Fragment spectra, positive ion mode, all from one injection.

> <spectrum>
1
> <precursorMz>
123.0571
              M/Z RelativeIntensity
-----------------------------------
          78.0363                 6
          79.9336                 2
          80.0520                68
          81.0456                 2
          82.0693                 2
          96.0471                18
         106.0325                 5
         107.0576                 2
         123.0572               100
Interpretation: Mass differences fit HCN to 96.0471, HNCO to 80.0520. No formula scored well. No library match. Retention 238 s.

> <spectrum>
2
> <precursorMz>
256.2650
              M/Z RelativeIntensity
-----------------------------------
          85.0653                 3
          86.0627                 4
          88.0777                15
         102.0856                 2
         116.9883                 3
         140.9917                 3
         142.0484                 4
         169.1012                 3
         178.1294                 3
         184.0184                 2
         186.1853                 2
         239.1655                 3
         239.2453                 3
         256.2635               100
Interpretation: Ion formula C16H34NO+; adduct and structure open. This scan alone may not settle the call. Retention 240 s.

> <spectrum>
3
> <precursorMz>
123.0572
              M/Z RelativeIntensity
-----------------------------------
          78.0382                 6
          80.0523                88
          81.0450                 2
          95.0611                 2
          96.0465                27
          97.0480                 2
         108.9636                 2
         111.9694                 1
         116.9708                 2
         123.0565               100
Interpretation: Mass differences fit HCN to 96.0465, HNCO to 80.0523. No formula scored well. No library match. Retention 241 s.

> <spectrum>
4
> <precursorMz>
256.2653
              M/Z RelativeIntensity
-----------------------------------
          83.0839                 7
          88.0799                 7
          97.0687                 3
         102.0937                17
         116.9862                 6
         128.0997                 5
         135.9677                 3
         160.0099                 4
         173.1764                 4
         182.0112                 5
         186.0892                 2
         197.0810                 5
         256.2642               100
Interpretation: Ion formula C16H34NO+; adduct and structure open. This scan alone may not settle the call. Retention 241 s.

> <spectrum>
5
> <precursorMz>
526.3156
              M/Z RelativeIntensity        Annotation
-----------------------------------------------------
          86.0989                63
          88.0413                26
          89.0603                10         C4H9O2+
          91.0570                 8
          95.0888                13
          98.9860                34
         104.1090                19
         125.0011                53        C2H6O4P+
         184.0747               100
         341.3074                49       C21H41O3+
         342.3064                11
         421.2760                 9
         523.3636                 7
         524.3552                10
Interpretation: Probably LPS 18:0, C24H48NO9P, as [M+H]+. Confidence 0.80. Retention 242 s.

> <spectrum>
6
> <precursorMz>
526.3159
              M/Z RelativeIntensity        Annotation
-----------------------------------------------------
          81.0727                11
          86.0990                44
          88.0420                19
          95.0864                17          C7H11+
          98.9862                34
         104.1085                46        C5H14NO+
         116.9963                 9
         125.0019                53
         155.0129                12
         184.0748               100
         341.3078                55       C21H41O3+
         342.3099                25
         421.2875                11
         524.3728                23
Interpretation: Probably LPS 18:0, C24H48NO9P, as [M+H]+. Confidence 0.81. Retention 244 s.

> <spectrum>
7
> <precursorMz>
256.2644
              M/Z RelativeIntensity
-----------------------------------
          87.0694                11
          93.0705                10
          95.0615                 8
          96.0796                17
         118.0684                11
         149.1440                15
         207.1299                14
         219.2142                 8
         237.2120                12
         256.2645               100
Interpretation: Tentative composition C16H34NO+. This scan alone may not settle the call. Retention 245 s.

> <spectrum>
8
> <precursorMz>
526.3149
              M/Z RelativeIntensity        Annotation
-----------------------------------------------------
          81.0742                11
          86.0604                14         C4H8NO+
          86.0992                70
          88.0420                28
          91.0578                23
          98.9867                58
         104.1086                18        C5H14NO+
         116.9957                14
         125.0010                37        C2H6O4P+
         184.0749               100
         341.3018                66
         342.3105                18
         354.3015                23      C21H40NO3+
         524.3757                26
Interpretation: Tentatively the lipid LPS 18:0 (C24H48NO9P, [M+H]+). This scan alone may not settle the call. Confidence 0.59. Retention 245 s.

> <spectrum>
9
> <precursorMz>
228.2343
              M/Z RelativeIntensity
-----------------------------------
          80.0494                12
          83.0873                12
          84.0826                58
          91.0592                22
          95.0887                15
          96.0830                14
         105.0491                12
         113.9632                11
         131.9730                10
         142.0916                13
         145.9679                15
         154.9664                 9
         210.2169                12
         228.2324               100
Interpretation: Ion formula C14H30NO+; adduct and structure open. This scan alone may not settle the call. Some main peaks are unassigned, so the spectrum may be mixed. Retention 247 s.

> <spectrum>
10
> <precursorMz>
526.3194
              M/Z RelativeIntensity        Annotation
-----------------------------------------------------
          86.0608                17         C4H8NO+
          87.0469                12
          87.1012                14
          88.0418                45
          91.0569                19
          98.9870                42
         104.1075                28        C5H14NO+
         106.0610                12
         125.0014                33        C2H6O4P+
         155.0117                14
         173.0244                19
         184.0744                55
         341.3069               100       C21H41O3+
         524.3663                39
Interpretation: Tentatively the lipid LPS 18:0 (C24H48NO9P, [M+H]+). This scan alone may not settle the call. Confidence 0.50. Retention 250 s.

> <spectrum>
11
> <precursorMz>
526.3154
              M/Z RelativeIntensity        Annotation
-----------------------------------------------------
          84.0813                13         C5H10N+
          85.1016                11          C6H13+
          86.0607                12         C4H8NO+
          86.0982                10
          88.0420                34
          91.0572                20
          98.9855                55          H4O4P+
         104.1110                15
         119.0882                14
         125.0026                15
         155.0133                27
         184.0747               100
         341.3051                59       C21H41O3+
         342.3077                26
Interpretation: Probably LPS 18:0, C24H48NO9P, as [M+H]+. Confidence 0.78. Retention 252 s.

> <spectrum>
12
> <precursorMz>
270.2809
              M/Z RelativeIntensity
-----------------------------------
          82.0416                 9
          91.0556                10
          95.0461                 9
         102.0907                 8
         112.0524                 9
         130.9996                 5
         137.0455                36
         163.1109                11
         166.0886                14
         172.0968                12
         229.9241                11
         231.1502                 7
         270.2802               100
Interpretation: Tentative composition C17H36NO+. This scan alone may not settle the call. Retention 255 s.

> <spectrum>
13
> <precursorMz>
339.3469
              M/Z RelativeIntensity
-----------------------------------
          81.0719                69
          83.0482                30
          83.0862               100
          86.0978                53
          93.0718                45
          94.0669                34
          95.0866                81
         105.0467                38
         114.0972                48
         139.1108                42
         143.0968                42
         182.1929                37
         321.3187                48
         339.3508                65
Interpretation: Low-mass fragments fit 95.0866 C7H11+, 94.0669 C6H8N+, 86.0978 C5H12N+, 83.0862 C6H11+. Often a marker: 86.0978 (leucine or isoleucine immonium); isomers are possible. No formula scored well. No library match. Retention 264 s.

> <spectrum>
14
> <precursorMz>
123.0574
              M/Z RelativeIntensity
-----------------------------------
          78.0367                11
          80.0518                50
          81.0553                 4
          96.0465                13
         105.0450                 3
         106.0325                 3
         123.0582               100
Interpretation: Mass differences fit HCN to 96.0465, HNCO to 80.0518, CH3NO to 78.0367. No formula scored well. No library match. Retention 266 s.

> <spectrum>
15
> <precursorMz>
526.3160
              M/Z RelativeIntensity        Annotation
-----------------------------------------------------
          86.0617                37         C4H8NO+
          86.1007                21
          88.0416                39
          91.0554                42           C7H7+
          98.9858                77          H4O4P+
         104.1082                41        C5H14NO+
         117.0947                25
         125.0028                44
         173.0231                32
         184.0762                93       C12H10NO+
         341.3069               100       C21H41O3+
         421.2804                22
         507.4175                61
         524.3630                63
Interpretation: Tentatively the lipid LPS 18:0 (C24H48NO9P, [M+H]+). Confidence 0.56. Retention 267 s.

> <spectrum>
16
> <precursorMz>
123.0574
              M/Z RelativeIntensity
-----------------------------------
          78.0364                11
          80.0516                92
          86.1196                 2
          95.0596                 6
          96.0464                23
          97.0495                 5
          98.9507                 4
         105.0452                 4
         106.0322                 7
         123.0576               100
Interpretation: Mass differences fit HCN to 96.0464, HNCO to 80.0516, CH3NO to 78.0364. No formula scored well. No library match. Retention 267 s.

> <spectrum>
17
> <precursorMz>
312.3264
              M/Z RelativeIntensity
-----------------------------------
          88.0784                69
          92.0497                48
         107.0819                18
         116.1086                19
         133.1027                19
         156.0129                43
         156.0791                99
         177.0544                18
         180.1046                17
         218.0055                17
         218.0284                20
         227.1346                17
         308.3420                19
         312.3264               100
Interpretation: Tentative composition C20H42NO+. This scan alone may not settle the call. Some main peaks are unassigned, so the spectrum may be mixed. Retention 269 s.

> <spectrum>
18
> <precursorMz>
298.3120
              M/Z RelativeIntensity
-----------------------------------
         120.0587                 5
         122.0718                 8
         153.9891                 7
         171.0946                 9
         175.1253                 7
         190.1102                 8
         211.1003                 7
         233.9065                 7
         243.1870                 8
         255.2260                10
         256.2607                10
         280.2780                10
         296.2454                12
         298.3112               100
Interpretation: Tentative composition C19H40NO+. This scan alone may not settle the call. Retention 269 s.

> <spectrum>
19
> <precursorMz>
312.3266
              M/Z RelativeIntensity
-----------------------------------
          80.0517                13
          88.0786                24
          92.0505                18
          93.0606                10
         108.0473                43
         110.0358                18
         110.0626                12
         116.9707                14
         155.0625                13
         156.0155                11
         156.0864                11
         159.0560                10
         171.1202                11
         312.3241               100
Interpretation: Tentative composition C20H42NO+. This scan alone may not settle the call. Some main peaks are unassigned, so the spectrum may be mixed. Retention 270 s.

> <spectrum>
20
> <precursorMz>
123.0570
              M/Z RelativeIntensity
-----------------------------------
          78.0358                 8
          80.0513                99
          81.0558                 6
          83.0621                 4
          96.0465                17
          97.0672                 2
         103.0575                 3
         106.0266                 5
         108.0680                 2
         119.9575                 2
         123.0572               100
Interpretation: Mass differences fit HCN to 96.0465, HNCO to 80.0513. No formula scored well. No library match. Retention 271 s.

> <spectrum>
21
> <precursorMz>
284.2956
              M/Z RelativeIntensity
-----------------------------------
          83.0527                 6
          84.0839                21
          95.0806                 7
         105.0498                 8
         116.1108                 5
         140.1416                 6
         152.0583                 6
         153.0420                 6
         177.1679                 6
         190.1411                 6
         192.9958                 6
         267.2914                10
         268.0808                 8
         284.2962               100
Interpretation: Ion formula C18H38NO+; adduct and structure open. This scan alone may not settle the call. Retention 277 s.

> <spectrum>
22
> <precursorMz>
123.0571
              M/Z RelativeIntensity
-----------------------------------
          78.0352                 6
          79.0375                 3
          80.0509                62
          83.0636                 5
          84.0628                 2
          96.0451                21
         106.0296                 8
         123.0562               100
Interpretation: Mass differences fit NH3 to 106.0296, HCN to 96.0451, HNCO to 80.0509. Low-mass fragments fit 80.0509 C5H6N+. No formula scored well. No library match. Retention 278 s.

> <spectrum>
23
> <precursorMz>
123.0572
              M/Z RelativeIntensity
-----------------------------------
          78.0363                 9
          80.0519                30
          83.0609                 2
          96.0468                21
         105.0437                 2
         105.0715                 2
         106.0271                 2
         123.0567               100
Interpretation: Mass differences fit HCN to 96.0468, HNCO to 80.0519, CH3NO to 78.0363. Low-mass fragments fit 83.0609 C4H7N2+. No formula scored well. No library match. Retention 279 s.

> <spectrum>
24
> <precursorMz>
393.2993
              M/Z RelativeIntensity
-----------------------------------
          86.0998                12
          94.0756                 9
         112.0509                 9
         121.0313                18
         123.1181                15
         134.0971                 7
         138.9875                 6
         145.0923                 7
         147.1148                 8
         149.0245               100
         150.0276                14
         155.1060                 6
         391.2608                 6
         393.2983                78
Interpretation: Tentative composition C22H42NaO4+. Another ion of the same compound would help confirm this. Retention 280 s.

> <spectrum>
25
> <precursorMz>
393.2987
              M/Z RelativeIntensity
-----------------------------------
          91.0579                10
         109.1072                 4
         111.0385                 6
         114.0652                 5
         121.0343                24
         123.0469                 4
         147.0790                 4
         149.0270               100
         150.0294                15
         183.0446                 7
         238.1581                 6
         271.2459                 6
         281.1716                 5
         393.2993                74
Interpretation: Tentative composition C22H42NaO4+. Another ion of the same compound would help confirm this. Some main peaks are unassigned, so the spectrum may be mixed. Retention 281 s.

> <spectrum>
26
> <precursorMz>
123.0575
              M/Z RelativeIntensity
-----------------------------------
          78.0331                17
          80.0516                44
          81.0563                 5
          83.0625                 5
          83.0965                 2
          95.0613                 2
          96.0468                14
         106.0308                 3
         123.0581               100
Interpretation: Mass differences fit HCN to 96.0468, HNCO to 80.0516. Low-mass fragments fit 95.0613 C5H7N2+. No formula scored well. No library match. Retention 282 s.

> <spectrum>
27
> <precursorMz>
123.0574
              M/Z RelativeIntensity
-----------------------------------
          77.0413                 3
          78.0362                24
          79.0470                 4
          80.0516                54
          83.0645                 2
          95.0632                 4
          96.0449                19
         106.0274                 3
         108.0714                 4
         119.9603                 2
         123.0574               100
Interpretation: Mass differences fit HNCO to 80.0516, CH3NO to 78.0362. No formula scored well. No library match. Retention 283 s.

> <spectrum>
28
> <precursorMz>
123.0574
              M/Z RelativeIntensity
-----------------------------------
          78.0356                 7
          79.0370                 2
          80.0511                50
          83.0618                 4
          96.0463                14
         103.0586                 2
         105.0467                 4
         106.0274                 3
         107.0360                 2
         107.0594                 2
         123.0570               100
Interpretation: Mass differences fit HCN to 96.0463, HNCO to 80.0511, CH3NO to 78.0356. Low-mass fragments fit 83.0618 C4H7N2+, 80.0511 C5H6N+. No formula scored well. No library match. Retention 286 s.

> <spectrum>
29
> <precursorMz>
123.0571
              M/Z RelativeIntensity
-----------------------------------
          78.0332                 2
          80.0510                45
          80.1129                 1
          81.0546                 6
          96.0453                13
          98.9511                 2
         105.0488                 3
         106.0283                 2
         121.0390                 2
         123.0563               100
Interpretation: Mass differences fit HCN to 96.0453, HNCO to 80.0510. Low-mass fragments fit 80.0510 C5H6N+. No formula scored well. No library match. Retention 287 s.

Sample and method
Species: Mus musculus
Acquired on: maXis
Material: heart tissue
Health: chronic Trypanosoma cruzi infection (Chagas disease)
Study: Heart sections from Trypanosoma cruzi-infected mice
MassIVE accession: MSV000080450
